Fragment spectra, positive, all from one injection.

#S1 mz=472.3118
strong (>30%): 155.1067 [C9H15O2+] 133.0860 89.0598 [C4H9O2+]
medium (5-30%): 437.2748 [C21H41O9+ (H2O + NH3 lost)] 221.1381 [C10H21O5+] 177.1122 [C8H17O4+] 123.0804 99.0441 [C5H7O2+] 87.0442 [C4H7O2+]
weak (<5%): 129.0910 [C7H13O2+]
Interpretation: C21H46NO10+; most likely C21H42O10 as [M+NH4]+. No structure assigned. Retention time: 6.0 min.

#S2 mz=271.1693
strong (>30%): 271.1697 [C18H23O2+ precursor] 159.1169 123.0805 121.1012
medium (5-30%): 133.1011 125.0597 [C7H9O2+] 115.0754 [C6H11O2+] 113.0597 [C6H9O2+] 109.0649 [C7H9O+] 97.0649 [C6H9O+]
Interpretation: Tentative composition C18H23O2+. Retention time: 6.1 min.

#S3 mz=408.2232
strong (>30%): 259.1171 [C12H19O6+] 191.0917 [C8H15O5+] 173.0809 [C8H13O4+] 155.0702 [C8H11O3+] 135.0806 [C9H11O+] 123.0803 115.0755 [C6H11O2+] 109.1013 [C8H13+] 97.0649 [C6H9O+] 87.0442 [C4H7O2+]
Interpretation: Tentative composition C18H34NO9+. The call may need more than this one scan. Retention time: 6.1 min.

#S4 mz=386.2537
strong (>30%): 137.0962 123.0805 121.1012 109.0650 [C7H9O+] 107.0857 [C8H11+] 99.0441 [C5H7O2+] 97.0649 [C6H9O+] 95.0859 [C7H11+] 93.0700 [C7H9+] 81.0702 [C6H9+]
Interpretation: C20H36NO6+; most likely C20H32O6 as [M+NH4]+. No structure assigned. Retention time: 6.2 min.

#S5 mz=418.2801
strong (>30%): 139.0755 [C8H11O2+] 137.0963 123.0805 121.1012 113.0598 [C6H9O2+] 111.0806 [C7H11O+] 109.1013 [C8H13+] 101.0598 [C5H9O2+] 99.0441 [C5H7O2+] 97.0649 [C6H9O+]
Interpretation: C21H40NO7+; most likely C21H36O7 as [M+NH4]+. No structure assigned. Retention time: 6.2 min.

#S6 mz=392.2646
strong (>30%): 150.0269 149.0235 [C8H5O3+]
medium (5-30%): 167.1067 [C10H15O2+] 123.0805 121.1013 115.0755 [C6H11O2+] 113.0598 [C6H9O2+] 101.0598 [C5H9O2+] 97.0649 [C6H9O+] 95.0856 [C7H11+]
Interpretation: Tentative composition C19H38NO7+. Another ion of the same compound would help confirm this. Retention time: 6.2 min.

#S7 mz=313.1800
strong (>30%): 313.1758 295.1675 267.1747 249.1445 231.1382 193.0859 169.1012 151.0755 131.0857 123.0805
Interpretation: Precursor loses CH2O2 to 267.1747. Low-mass fragments fit 169.1012 C13H13+, 151.0755 C9H11O2+, 131.0857 C10H11+. Retention time: 6.2 min.

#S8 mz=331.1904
strong (>30%): 313.1175 269.1291 123.0806 121.1012 115.0756 [C6H11O2+] 97.0650 [C6H9O+]
medium (5-30%): 295.1084 123.1169 [C9H15+] 95.0857 [C7H11+] 93.0701 [C7H9+]
Interpretation: C20H27O4+; most likely C20H26O4 as [M+H]+. No structure assigned. Retention time: 6.3 min.

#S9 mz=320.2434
strong (>30%): 125.0961 [C8H13O+] 123.0807 115.0755 [C6H11O2+] 113.0600 [C6H9O2+] 111.0805 [C7H11O+] 109.1013 [C8H13+] 101.0597 [C5H9O2+] 99.0806 [C6H11O+] 97.0649 [C6H9O+] 85.0650 [C5H9O+]
Interpretation: C16H34NO5+; most likely C16H30O5 as [M+NH4]+. No structure assigned. Retention time: 6.3 min.

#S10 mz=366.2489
strong (>30%): 137.0962 131.0705 [C6H11O3+] 123.0807 101.0599 [C5H9O2+] 99.0442 [C5H7O2+] 97.0649 [C6H9O+] 95.0856 [C7H11+]
medium (5-30%): 113.0600 [C6H9O2+] 111.0806 [C7H11O+] 93.0701 [C7H9+]
Interpretation: C17H36NO7+; most likely C17H32O7 as [M+NH4]+. No structure assigned. Retention time: 6.3 min.

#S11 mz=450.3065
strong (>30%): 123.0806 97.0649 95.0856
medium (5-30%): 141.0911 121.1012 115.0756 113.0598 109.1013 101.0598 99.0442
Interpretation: Formula candidates: C22H44NO8+, score 0.87. If right, neutral C22H40O8, [M+NH4]+. Assuming C22H44NO8+: fragment formulas: 141.0911 C8H13O2+, 115.0756 C6H11O2+, 113.0598 C6H9O2+, 109.1013 C8H13+, 101.0598 C5H9O2+, 99.0442 C5H7O2+, 97.0649 C6H9O+, 95.0856 C7H11+. Retention time: 6.4 min.

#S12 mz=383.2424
strong (>30%): 383.2428 [C21H35O6+ precursor] 123.0806
medium (5-30%): 295.1533 179.1066 [C11H15O2+] 169.0861 [C9H13O3+] 139.0754 [C8H11O2+] 121.1012 109.0650 [C7H9O+] 101.0598 [C5H9O2+] 97.0648 [C6H9O+]
Interpretation: C21H35O6+; most likely C21H34O6 as [M+H]+. No structure assigned. Retention time: 6.4 min.

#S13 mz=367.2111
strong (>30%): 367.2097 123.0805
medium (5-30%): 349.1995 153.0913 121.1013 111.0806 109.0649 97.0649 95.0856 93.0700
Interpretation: Precursor loses H2O to 349.1995. Formula candidates: C20H31O6+, score 0.73. Assuming C20H31O6+: main product ions: 153.0913 C9H13O2+, 111.0806 C7H11O+, 109.0649 C7H9O+, 97.0649 C6H9O+, 95.0856 C7H11+, 93.0700 C7H9+. Retention time: 6.5 min.

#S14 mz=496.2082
strong (>30%): 361.1398 [C18H21N2O6+] 333.1448 [C17H21N2O5+] 273.1235 [C15H17N2O3+]
medium (5-30%): 343.1292 [C18H19N2O5+] 315.1342 [C17H19N2O4+] 301.1182 [C16H17N2O4+] 297.1231 [C17H17N2O3+] 285.1235 [C16H17N2O3+] 255.1130 [C15H15N2O2+] 213.1028 [C13H13N2O+]
Interpretation: C26H30N3O7+; most likely C26H29N3O7 as [M+H]+. No structure assigned. Class: Tetrapyrroles and derivatives. Retention time: 6.5 min.

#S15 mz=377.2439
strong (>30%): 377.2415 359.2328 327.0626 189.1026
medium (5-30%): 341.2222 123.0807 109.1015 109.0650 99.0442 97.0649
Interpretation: Precursor loses H2O to 359.2328, 2 H2O to 341.2222. Low-mass fragments fit 109.1015 C8H13+, 109.0650 C7H9O+, 99.0442 C5H7O2+, 97.0649 C6H9O+. Retention time: 6.5 min.

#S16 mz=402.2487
strong (>30%): 321.2061 [C19H29O4+ (CH7NO3 lost)] 153.0909 [C9H13O2+] 139.0755 [C8H11O2+] 123.0805 121.1014 113.0598 [C6H9O2+] 111.0805 [C7H11O+] 109.1014 [C8H13+] 97.0649 [C6H9O+] 95.0856 [C7H11+]
Interpretation: Tentative composition C20H36NO7+. Retention time: 6.5 min.

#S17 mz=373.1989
strong (>30%): 373.1993 [C20H30NaO5+ precursor] 329.2089 [C19H30NaO3+ (CO2 lost)]
medium (5-30%): 137.0961 123.0807 97.0649 [C6H9O+] 95.0856 [C7H11+]
weak (<5%): 125.0959 [C8H13O+] 121.1013 109.1014 [C8H13+] 107.0855 [C8H11+]
Interpretation: C20H30NaO5+; most likely C20H30O5 as [M+Na]+. No structure assigned. Retention time: 6.6 min.

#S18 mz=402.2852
strong (>30%): 281.1751 123.0806
medium (5-30%): 339.2169 [C19H31O5+ (C2H9NO lost)] 183.1019 [C10H15O3+] 181.1224 [C11H17O2+] 141.0912 [C8H13O2+] 139.1119 [C9H15O+] 121.1013 111.0805 [C7H11O+] 97.0649 [C6H9O+]
Interpretation: C21H40NO6+; most likely C21H36O6 as [M+NH4]+. No structure assigned. This scan alone may not settle the call. Retention time: 6.6 min.

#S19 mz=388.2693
strong (>30%): 123.0805 121.1013 115.0755 [C6H11O2+] 97.0649 [C6H9O+]
medium (5-30%): 267.1592 155.1064 [C9H15O2+] 137.0960 113.0598 [C6H9O2+] 111.0804 [C7H11O+] 95.0855 [C7H11+]
Interpretation: Tentative composition C20H38NO6+. The call may need more than this one scan. Retention time: 6.6 min.

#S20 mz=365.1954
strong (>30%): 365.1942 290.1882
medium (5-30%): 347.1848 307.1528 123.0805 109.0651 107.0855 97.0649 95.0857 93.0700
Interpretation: Precursor loses H2O to 347.1848. Formula candidates: C20H29O6+, score 0.82. If right, neutral C20H28O6, [M+H]+. Assuming C20H29O6+: peaks explained: 347.1848 C20H27O5+, 109.0651 C7H9O+, 107.0855 C8H11+, 97.0649 C6H9O+, 95.0857 C7H11+, 93.0700 C7H9+. Retention time: 6.6 min.

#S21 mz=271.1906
strong (>30%): 115.0756 [C6H11O2+]
medium (5-30%): 253.1436 235.1333 155.1069 [C9H15O2+] 139.1119 [C9H15O+] 123.0806 123.0443 [C7H7O2+] 121.1014 119.0857 [C9H11+] 97.0650 [C6H9O+]
Interpretation: C15H27O4+; most likely C15H26O4 as [M+H]+. No structure assigned. Retention time: 6.7 min.

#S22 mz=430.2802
strong (>30%): 139.0755 [C8H11O2+] 137.0964 123.0806 121.1015 97.0649 [C6H9O+]
medium (5-30%): 115.0757 [C6H11O2+] 111.0806 [C7H11O+] 109.1014 [C8H13+] 107.0856 [C8H11+] 101.0600 [C5H9O2+]
Interpretation: Tentative composition C22H40NO7+. Retention time: 6.7 min.

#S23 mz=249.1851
strong (>30%): 249.1853 [C16H25O2+ precursor] 231.1384 213.1278 193.0862 147.1169 [C11H15+] 133.1012 121.1013 107.0856 [C8H11+] 93.0699 [C7H9+] 81.0702 [C6H9+]
Interpretation: Composition C16H25O2+; not identified further. Retention time: 6.8 min.

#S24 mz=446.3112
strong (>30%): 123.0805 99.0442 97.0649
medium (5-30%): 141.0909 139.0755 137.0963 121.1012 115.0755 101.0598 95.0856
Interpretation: Formula candidates: C23H44NO7+, score 0.85. Assuming C23H44NO7+: peaks explained: 141.0909 C8H13O2+, 139.0755 C8H11O2+, 115.0755 C6H11O2+, 101.0598 C5H9O2+, 99.0442 C5H7O2+, 97.0649 C6H9O+, 95.0856 C7H11+. Retention time: 6.8 min.

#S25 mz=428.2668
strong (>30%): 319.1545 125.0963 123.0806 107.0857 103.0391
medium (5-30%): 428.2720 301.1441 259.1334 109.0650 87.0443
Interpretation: Low-mass fragments fit 125.0963 C8H13O+, 109.0650 C7H9O+, 107.0857 C8H11+, 103.0391 C4H7O3+, 87.0443 C4H7O2+. Retention time: 6.8 min.

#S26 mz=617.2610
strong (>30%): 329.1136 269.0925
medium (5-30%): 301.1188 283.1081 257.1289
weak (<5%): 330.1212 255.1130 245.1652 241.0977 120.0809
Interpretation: Formula candidates: C33H37N4O8+, score 0.23. Retention time: 6.9 min.

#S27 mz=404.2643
strong (>30%): 157.0865 [C8H13O3+] 137.0964 123.0806 121.1014 115.0755 [C6H11O2+] 109.1013 [C8H13+] 101.0598 [C5H9O2+] 99.0442 [C5H7O2+] 97.0649 [C6H9O+] 95.0857 [C7H11+]
Interpretation: C20H38NO7+; most likely C20H34O7 as [M+NH4]+. No structure assigned. Retention time: 6.9 min.

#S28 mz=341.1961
strong (>30%): 123.0805 99.0442 [C5H7O2+] 97.0649 [C6H9O+] 95.0856 [C7H11+]
medium (5-30%): 137.0963 121.1013 115.0755 [C6H11O2+] 109.1013 [C8H13+] 109.0649 [C7H9O+] 101.0599 [C5H9O2+]
Interpretation: Tentative composition C18H29O6+. Retention time: 6.9 min.

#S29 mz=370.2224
strong (>30%): 317.2115 299.2006 271.1697 [C18H23O2+ (CH9NO4 lost)] 171.1166 [C13H15+] 123.0805 121.1014 119.0857 [C9H11+] 109.1013 [C8H13+] 109.0649 [C7H9O+] 95.0856 [C7H11+]
Interpretation: Tentative composition C19H32NO6+. Another ion of the same compound would help confirm this. Retention time: 6.9 min.

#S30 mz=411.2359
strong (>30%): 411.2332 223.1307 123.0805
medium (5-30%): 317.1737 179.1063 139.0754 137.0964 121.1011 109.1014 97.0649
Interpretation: Low-mass fragments fit 109.1014 C8H13+, 97.0649 C6H9O+. Formula candidates: C20H36NaO7+, score 0.33. Retention time: 7.1 min.

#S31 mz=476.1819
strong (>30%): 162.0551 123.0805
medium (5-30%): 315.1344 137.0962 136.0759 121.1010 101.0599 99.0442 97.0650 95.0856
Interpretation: Formula candidates: C26H26N3O6+, score 0.53. If right, neutral C26H25N3O6, [M+H]+. Assuming C26H26N3O6+: fragment formulas: 315.1344 C17H19N2O4+, 162.0551 C9H8NO2+, 136.0759 C8H10NO+, 101.0599 C5H9O2+, 99.0442 C5H7O2+, 97.0650 C6H9O+, 95.0856 C7H11+. Retention time: 7.1 min.

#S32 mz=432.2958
strong (>30%): 171.1019 [C9H15O3+] 153.0913 [C9H13O2+] 125.0961 [C8H13O+] 123.0805 113.0598 [C6H9O2+] 111.0805 [C7H11O+] 109.1012 [C8H13+] 101.0597 [C5H9O2+] 99.0442 [C5H7O2+] 97.0649 [C6H9O+]
Interpretation: C22H42NO7+; most likely C22H38O7 as [M+NH4]+. No structure assigned. Retention time: 7.1 min.

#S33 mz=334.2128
strong (>30%): 257.1288 [C15H17N2O2+ (C3H11NO lost)]
medium (5-30%): 242.1053 229.1336 [C14H17N2O+] 229.0973 228.0891
weak (<5%): 240.1022 239.1180 212.1073
Interpretation: Tentative composition C18H28N3O3+. Retention time: 7.2 min.

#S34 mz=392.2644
strong (>30%): 150.0269 149.0235 [C8H5O3+]
medium (5-30%): 167.0342 [C8H7O4+] 123.0806 115.0756 [C6H11O2+] 113.0597 [C6H9O2+] 101.0598 [C5H9O2+] 99.0441 [C5H7O2+] 97.0649 [C6H9O+] 95.0856 [C7H11+]
Interpretation: Tentative composition C19H38NO7+. Another ion of the same compound would help confirm this. Retention time: 7.2 min.

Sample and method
Organism: Pseudo-nitzschia cuspidata
Acquired on: Q Exactive
This injection: treatment: jasmonic acid; method: Q Exactive
Study: 220420 PcuspJA EnvMetabOrbi
